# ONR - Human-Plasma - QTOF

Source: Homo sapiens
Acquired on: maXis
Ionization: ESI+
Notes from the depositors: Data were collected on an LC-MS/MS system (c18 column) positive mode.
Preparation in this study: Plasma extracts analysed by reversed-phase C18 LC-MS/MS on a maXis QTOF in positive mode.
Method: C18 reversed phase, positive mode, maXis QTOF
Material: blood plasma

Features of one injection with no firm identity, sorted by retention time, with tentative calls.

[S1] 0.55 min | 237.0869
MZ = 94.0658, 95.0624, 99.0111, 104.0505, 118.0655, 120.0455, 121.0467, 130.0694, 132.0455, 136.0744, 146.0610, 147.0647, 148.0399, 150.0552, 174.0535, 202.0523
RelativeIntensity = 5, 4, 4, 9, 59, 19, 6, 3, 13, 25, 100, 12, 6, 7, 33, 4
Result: Likely formula C11H12N2O4 ([M+H]+, ion C11H13N2O4+). A better scan would help confirm this.
Ranked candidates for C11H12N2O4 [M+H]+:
  3-(3-hydroxy-2-oxo-2,3-dihydro-1H-indol-3-yl)-alanine, NC(CC1(O)C(=O)Nc2ccccc21)C(=O)O 0.28
  O=C(O)C1CC2c3ccccc3N(O)C2(O)N1 0.10
  2-amino-3-(3,4-dihydroxyindol-3-yl)propanoic acid, NC(CC1(O)C=Nc2cccc(O)c21)C(=O)O 0.04
  not listed 0.58
Peak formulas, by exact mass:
  m/z 94.0658 C6H8N+ (loss of C5H5NO4)
  m/z 104.0505 C7H6N+ (loss of C4H7NO4)
  m/z 118.0655 C8H8N+ (loss of C3H5NO4)
  m/z 146.0610 C9H8NO+ (loss of C2H5NO3)
  m/z 148.0399 C8H6NO2+ (loss of C3H7NO2)
  m/z 150.0552 C8H8NO2+ (loss of C3H5NO2)

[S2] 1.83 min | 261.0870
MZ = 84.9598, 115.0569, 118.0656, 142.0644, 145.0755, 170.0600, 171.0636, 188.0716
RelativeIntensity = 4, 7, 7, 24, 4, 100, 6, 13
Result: [M+H]+ of C13H12N2O4; best candidate, uncertain: O=C(O)C1Cc2c([nH]c3ccccc23)C(C(=O)O)N1.
Ranked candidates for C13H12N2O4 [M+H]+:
  O=C(O)C1Cc2c([nH]c3ccccc23)C(C(=O)O)N1 0.59
  not listed 0.41
Peak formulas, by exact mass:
  m/z 118.0656 C8H8N+ (loss of C5H5NO4)
  m/z 142.0644 C10H8N+ (loss of C3H5NO4)
  m/z 145.0755 C9H9N2+ (loss of C4H4O4)
  m/z 170.0600 C11H8NO+ (loss of C2H5NO3)
  m/z 188.0716 C11H10NO2+ (loss of C2H3NO2)

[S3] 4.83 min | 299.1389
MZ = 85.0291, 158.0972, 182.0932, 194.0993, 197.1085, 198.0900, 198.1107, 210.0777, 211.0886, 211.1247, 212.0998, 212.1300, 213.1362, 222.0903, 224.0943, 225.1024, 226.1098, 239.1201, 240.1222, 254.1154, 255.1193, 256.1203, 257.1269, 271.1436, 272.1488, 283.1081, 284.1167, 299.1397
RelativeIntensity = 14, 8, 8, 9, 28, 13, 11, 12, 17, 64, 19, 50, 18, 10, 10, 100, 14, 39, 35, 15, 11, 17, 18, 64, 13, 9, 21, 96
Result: Tentative composition C17H19N2O3+. Another ion of the same compound would help confirm this.
Peak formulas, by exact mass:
  m/z 85.0291 C4H5O2+
  m/z 158.0972 C11H12N+ (loss of C6H7NO3)
  m/z 197.1085 C13H13N2+ (loss of C4H6O3)
  m/z 212.1300 C14H16N2+•
  m/z 224.0943 C14H12N2O+•
  m/z 225.1024 C14H13N2O+ (loss of C3H6O2)
  m/z 226.1098 C14H14N2O+•
  m/z 256.1203 C15H16N2O2+•
  m/z 271.1436 C16H19N2O2+ (loss of CO)
  m/z 283.1081 C16H15N2O3+ (loss of CH4)
  m/z 284.1167 C16H16N2O3+•
  m/z 299.1397 C17H19N2O3+ precursor

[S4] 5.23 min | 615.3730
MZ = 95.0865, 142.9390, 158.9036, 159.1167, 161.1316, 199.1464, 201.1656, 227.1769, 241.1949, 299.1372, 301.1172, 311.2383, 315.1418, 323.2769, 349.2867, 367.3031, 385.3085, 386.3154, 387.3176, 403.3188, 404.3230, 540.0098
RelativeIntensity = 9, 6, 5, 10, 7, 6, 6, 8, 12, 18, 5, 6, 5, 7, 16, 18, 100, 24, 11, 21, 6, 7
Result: Composition C32H55O11+; not identified further. A better scan would help confirm this.

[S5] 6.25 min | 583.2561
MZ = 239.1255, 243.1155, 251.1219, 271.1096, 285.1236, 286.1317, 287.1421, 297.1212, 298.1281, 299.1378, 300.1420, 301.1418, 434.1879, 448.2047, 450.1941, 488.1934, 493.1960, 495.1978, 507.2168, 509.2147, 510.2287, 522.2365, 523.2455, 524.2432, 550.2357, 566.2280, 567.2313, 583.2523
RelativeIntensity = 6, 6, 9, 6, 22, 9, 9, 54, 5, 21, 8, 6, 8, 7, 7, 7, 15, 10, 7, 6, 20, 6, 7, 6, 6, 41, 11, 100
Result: Tentative composition C33H35N4O6+.
Ranked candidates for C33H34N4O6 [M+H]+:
  C=CC1=C(C)C(=O)NC1=Cc1[nH]c(Cc2[nH]c3c(c2CCC(=O)O)C(C)C2=C(C=C)C(=O)NC2=C3)c(CCC(=O)O)c1C 0.08
  COc1cn2c(c(Cc3c4n(cc(OC)c3=O)-c3c(ccnc3CC(C)C)C4O)c1=O)C(=O)c1ccnc(CC(C)C)c1-2 (in silico) 0.04
  not listed 0.88
Peak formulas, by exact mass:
  m/z 271.1096 C18H13N3+•
  m/z 285.1236 C16H17N2O3+
  m/z 286.1317 C16H18N2O3+•
  m/z 297.1212 C14H19NO6+•
  m/z 298.1281 C14H20NO6+
  m/z 299.1378 C14H21NO6+•
  m/z 448.2047 C31H28O3+•
  m/z 450.1941 C29H26N2O3+•
  m/z 488.1934 C28H28N2O6+•
  m/z 510.2287 C32H32NO5+ (loss of CH3N3O)
  m/z 523.2455 C32H33N3O4+•
  m/z 566.2280 C33H32N3O6+ (loss of NH3)
  m/z 583.2523 C33H35N4O6+ precursor

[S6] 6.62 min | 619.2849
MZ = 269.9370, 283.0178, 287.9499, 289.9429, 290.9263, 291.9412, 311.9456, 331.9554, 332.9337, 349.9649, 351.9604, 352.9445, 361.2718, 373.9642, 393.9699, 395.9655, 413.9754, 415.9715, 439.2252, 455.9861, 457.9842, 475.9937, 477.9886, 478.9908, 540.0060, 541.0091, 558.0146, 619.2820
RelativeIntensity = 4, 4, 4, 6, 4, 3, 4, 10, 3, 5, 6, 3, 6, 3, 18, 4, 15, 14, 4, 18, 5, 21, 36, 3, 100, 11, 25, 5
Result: Composition C27H49NaO12P+; not identified further. Another ion of the same compound would help confirm this. Some main peaks are unassigned, so the spectrum may be mixed.

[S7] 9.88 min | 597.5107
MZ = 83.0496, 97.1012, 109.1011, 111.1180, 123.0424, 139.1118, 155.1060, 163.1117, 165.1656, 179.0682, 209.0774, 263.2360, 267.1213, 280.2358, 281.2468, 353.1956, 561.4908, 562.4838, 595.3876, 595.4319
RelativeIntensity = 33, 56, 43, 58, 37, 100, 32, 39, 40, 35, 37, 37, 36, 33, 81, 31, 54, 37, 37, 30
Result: Tentative composition C36H69O6+. A better scan would help confirm this.
